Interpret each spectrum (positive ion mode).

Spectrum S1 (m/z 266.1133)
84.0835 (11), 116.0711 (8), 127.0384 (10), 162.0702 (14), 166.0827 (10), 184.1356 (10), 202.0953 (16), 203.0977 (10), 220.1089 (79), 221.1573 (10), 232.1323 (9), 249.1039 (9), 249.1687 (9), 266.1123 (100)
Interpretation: Tentative composition C12H16N3O4+. Retention time: 1.8 min.
Fragment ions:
- 266.1123 C12H16N3O4+ precursor
- 220.1089 C11H14N3O2+
- 166.0827 C4H12N3O4+
- 127.0384 C6H7O3+
- 116.0711 C5H10NO2+

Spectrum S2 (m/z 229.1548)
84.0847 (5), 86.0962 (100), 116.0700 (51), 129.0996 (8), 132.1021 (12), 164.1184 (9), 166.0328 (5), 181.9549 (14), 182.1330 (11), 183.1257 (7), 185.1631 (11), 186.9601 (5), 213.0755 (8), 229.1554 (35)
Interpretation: Likely formula C11H20N2O3 ([M+H]+, ion C11H21N2O3+). Retention time: 1.8 min.
Fragment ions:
- 229.1554 C11H21N2O3+ precursor
- 132.1021 C6H14NO2+
- 116.0700 C5H10NO2+
- 86.0962 C5H12N+
Candidates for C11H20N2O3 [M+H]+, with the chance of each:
- Leucylproline, CC(C)CC(N)C(=O)N1CCCC1C(=O)O (0.07)
- H-Ile-Pro-OH, CCC(C)C(N)C(=O)N1CCCC1C(=O)O (0.04)
- something else (0.89)

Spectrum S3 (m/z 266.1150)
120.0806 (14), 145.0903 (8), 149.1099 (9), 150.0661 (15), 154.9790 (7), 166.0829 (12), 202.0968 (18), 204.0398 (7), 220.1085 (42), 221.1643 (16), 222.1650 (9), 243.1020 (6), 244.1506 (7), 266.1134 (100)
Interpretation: Neutral losses: CH2O2 to 220.1085. Small ions: 120.0806 C8H10N+. Retention time: 1.8 min.

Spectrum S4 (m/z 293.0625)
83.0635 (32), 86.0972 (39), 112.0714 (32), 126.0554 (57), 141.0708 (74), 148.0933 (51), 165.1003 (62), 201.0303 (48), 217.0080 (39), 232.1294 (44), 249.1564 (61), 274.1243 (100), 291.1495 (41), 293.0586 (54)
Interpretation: No confident match or formula. Retention time: 1.4 min.

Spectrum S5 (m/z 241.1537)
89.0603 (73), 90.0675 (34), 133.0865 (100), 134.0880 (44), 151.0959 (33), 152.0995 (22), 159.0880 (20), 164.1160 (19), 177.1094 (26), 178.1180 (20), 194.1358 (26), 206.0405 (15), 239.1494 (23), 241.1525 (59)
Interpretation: Small ions: 133.0865 C6H13O3+, 89.0603 C4H9O2+. Retention time: 1.9 min.

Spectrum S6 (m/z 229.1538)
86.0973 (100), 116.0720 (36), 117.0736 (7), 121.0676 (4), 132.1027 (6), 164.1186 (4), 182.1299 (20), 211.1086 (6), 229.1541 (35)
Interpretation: Likely formula C11H20N2O3 ([M+H]+, ion C11H21N2O3+). Class: Carboxylic acids and derivatives. This scan alone may not settle the call. Retention time: 1.8 min.
Fragment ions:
- 229.1541 C11H21N2O3+ precursor
- 132.1027 C6H14NO2+
- 86.0973 C5H12N+

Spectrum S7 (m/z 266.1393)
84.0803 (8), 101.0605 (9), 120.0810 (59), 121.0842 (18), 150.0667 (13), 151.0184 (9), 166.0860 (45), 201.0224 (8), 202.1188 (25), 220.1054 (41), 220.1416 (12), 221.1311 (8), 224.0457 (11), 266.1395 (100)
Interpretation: Tentative composition C14H20NO4+. This scan alone may not settle the call. Retention time: 1.9 min.

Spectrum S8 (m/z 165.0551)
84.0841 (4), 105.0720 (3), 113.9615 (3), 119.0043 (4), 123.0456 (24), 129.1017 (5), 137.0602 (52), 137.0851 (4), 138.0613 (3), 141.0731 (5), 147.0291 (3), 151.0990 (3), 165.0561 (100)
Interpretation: Tentative composition C9H9O3+. Retention time: 1.9 min.
Fragment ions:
- 165.0561 C9H9O3+ precursor
- 137.0602 C8H9O2+

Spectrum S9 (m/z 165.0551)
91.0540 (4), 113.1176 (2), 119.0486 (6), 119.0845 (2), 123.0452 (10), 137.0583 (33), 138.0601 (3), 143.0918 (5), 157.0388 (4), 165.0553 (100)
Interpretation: Tentative composition C9H9O3+. This scan alone may not settle the call. Retention time: 1.9 min.

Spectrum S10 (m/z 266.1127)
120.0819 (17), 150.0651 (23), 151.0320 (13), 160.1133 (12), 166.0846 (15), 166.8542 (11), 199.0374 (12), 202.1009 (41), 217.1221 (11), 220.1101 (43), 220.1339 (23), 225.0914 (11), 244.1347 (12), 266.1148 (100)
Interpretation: No annotation. Retention time: 1.8 min.

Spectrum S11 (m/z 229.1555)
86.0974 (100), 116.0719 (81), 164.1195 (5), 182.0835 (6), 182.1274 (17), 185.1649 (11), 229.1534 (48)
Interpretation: Likely formula C11H20N2O3 ([M+H]+, ion C11H21N2O3+). Class: Carboxylic acids and derivatives. This scan alone may not settle the call. Retention time: 1.8 min.
Fragment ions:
- 229.1534 C11H21N2O3+ precursor
- 185.1649 C10H21N2O+
- 86.0974 C5H12N+
Candidates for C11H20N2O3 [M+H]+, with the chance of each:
- H-Ile-Pro-OH, CCC(C)C(N)C(=O)N1CCCC1C(=O)O (0.26)
- Leucylproline, CC(C)CC(N)C(=O)N1CCCC1C(=O)O (0.15)
- something else (0.59)

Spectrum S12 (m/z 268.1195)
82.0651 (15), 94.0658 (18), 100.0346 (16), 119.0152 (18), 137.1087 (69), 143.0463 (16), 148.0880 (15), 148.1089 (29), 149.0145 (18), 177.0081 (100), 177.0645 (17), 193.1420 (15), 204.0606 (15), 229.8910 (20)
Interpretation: Small ions: 82.0651 C5H8N+. Retention time: 1.6 min.

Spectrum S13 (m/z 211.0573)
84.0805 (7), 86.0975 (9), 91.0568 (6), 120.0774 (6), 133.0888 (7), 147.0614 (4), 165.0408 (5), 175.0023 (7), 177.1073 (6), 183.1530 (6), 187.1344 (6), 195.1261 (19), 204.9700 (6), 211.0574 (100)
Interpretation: Small ions: 165.0408 C6H5N4O2+. Retention time: 1.8 min.

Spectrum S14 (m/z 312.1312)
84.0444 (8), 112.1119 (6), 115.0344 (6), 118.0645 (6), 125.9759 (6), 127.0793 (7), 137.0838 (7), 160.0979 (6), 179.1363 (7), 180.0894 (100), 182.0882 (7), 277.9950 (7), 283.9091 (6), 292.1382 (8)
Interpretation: Neutral losses: C5H8O4 to 180.0894. Small ions: 112.1119 C7H14N+, 84.0444 C4H6NO+. Retention time: 1.4 min.

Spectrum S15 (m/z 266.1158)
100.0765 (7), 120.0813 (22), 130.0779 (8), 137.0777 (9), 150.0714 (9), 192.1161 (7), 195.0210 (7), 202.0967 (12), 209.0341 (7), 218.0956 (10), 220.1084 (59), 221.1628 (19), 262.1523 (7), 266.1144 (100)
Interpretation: Neutral losses: C2H2O3 to 192.1161. Small ions: 120.0813 C8H10N+. Retention time: 1.8 min.

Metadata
Organism: Homo sapiens
Instrument: maXis impact HD
Study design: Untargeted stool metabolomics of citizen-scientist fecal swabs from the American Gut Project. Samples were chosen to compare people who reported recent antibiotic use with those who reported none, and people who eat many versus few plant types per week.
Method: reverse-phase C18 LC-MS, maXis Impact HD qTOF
Extract: 90% ethanol-water
Material: stool (fecal swab)
Data set: American Gut Phase 1 - Metabolomics
